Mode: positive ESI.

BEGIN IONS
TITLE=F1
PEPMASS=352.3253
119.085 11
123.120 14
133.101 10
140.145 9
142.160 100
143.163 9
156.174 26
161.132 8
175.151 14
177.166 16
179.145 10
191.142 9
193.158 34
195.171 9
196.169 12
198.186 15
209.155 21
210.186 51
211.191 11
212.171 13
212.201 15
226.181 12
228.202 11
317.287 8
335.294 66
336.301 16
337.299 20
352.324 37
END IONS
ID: Ion formula probably C22H42NO2+. A better scan would help confirm this. Confidence 0.88. Elutes at 7.5 min.
Peak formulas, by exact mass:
119.085 C9H11+
133.101 C10H13+
140.145 C9H18N+
142.160 C9H20N+
156.174 C10H22N+
161.132 C12H17+
191.142 C13H19O+
193.158 C13H21O+
196.169 C12H22NO+
198.186 C12H24NO+
209.155 C13H21O2+
210.186 C13H24NO+
212.201 C13H26NO+
226.181 C13H24NO2+
317.287 C22H37O+
335.294 C22H39O2+
352.324 C22H42NO2+ (precursor)

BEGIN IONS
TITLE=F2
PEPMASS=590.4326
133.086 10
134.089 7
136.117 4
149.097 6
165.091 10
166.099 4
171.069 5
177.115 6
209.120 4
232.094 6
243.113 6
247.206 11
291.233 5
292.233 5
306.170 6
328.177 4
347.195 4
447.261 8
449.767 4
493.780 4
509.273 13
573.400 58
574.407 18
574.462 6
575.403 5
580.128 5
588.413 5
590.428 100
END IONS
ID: [M+NH4]+ of C31H56O9; best candidate, uncertain: CCCCCCCCCc1ccc(OCCOCCOCCOCCOCCOCCOCCOCCO)cc1. A better scan would help confirm this. Confidence 0.53. Elutes at 6.3 min.
Possible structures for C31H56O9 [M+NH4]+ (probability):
CCCCCCCCCc1ccc(OCCOCCOCCOCCOCCOCCOCCOCCO)cc1, p=0.53
something else, p=0.47
Peak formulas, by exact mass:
149.097 C10H13O+
165.091 C10H13O2+
247.206 C17H27O+
291.233 C19H31O2+
306.170 C17H24NO4+
447.261 C22H39O9+
573.400 C31H57O9+
590.428 C31H60NO9+ (precursor)

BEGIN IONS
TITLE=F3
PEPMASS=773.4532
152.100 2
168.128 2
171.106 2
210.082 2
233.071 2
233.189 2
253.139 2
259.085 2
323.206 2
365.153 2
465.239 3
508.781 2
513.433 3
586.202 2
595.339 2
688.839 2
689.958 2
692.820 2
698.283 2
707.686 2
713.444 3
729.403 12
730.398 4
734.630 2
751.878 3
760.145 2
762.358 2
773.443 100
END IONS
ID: Ion formula probably C41H66NaO12+. A better scan would help confirm this. Elutes at 5.4 min.

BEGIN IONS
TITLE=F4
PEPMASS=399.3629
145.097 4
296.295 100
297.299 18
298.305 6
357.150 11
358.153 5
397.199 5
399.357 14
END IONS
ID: Likely pendecamaine, CCCCCCCCCCCCCCCC(=O)NCCC[N+](C)(C)CC(=O)[O-] or a close isomer (C23H46N2O3, [M+H]+). A better scan would help confirm this. Confidence 0.75. Elutes at 4.9 min.
Possible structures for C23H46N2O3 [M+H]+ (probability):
pendecamaine, CCCCCCCCCCCCCCCC(=O)NCCC[N+](C)(C)CC(=O)[O-], p=0.75
something else, p=0.25
Peak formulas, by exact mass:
145.097 C6H13N2O2+
296.295 C19H38NO+
399.357 C23H47N2O3+ (precursor)

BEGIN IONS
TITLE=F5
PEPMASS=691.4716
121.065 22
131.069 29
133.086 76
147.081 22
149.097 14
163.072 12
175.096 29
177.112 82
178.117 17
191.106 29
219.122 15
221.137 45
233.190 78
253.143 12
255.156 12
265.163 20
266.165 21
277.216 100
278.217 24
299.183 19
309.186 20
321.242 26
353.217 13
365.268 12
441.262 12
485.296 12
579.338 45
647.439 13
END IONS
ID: [M+H]+ of C36H66O12; a weak lead is Octoxynol-11, CC(C)(C)CC(C)(C)c1ccc(OCCOCCOCCOCCOCCOCCOCCOCCOCCOCCOCCO)cc1 or something close to it. Confidence 0.51. Elutes at 5.4 min.
Possible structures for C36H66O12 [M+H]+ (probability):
Octoxynol-11, CC(C)(C)CC(C)(C)c1ccc(OCCOCCOCCOCCOCCOCCOCCOCCOCCOCCOCCO)cc1, p=0.23
CCCCCCCCc1ccc(OCCOCCOCCOCCOCCOCCOCCOCCOCCOCCOCCO)cc1, p=0.11
something else, p=0.66
Peak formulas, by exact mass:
121.065 C8H9O+
131.069 C6H11O3+
133.086 C6H13O3+
147.081 C10H11O+
149.097 C10H13O+
175.096 C8H15O4+
177.112 C8H17O4+
191.106 C12H15O2+
219.122 C10H19O5+
221.137 C10H21O5+
233.190 C16H25O+
253.143 C14H21O4+
255.156 C14H23O4+
265.163 C12H25O6+
277.216 C18H29O2+
299.183 C16H27O5+
309.186 C21H25O2+
321.242 C20H33O3+
353.217 C16H33O8+
365.268 C22H37O4+
485.296 C22H45O11+
579.338 C28H51O12+
647.439 C34H63O11+

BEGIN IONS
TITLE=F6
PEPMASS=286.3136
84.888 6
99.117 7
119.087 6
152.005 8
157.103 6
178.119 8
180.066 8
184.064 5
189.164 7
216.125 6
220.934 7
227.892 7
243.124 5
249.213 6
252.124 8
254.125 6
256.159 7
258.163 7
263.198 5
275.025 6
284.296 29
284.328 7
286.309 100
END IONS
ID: Ion formula probably C18H40NO+. A better scan would help confirm this. Elutes at 8.3 min.

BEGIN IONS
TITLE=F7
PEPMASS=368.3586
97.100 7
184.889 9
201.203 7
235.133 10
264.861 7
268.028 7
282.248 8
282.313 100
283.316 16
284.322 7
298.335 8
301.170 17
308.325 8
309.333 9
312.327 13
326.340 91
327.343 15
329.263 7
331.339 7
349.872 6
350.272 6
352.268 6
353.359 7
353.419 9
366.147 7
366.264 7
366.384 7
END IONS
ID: Ion formula probably C23H46NO2+. Confidence 0.78. Elutes at 11.2 min.
Peak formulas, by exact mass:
97.100 C7H13+
282.313 C19H40N+
312.327 C20H42NO+
326.340 C21H44NO+

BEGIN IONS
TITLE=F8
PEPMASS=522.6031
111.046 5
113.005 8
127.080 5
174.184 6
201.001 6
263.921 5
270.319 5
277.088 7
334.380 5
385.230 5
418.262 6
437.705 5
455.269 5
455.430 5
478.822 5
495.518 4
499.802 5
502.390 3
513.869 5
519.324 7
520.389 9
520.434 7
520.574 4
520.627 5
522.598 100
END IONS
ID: Ion formula probably C36H76N+. A better scan would help confirm this. Elutes at 9.2 min.

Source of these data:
Sample origin: Cyanobacteria
MS platform: maXis
Preparation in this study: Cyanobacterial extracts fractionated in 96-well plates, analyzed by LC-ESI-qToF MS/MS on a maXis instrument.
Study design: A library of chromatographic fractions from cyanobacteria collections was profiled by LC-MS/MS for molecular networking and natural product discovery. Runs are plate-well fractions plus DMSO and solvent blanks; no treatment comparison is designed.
Method: LC-ESI-qToF MS/MS, maXis
Dataset: Cyanobacteria
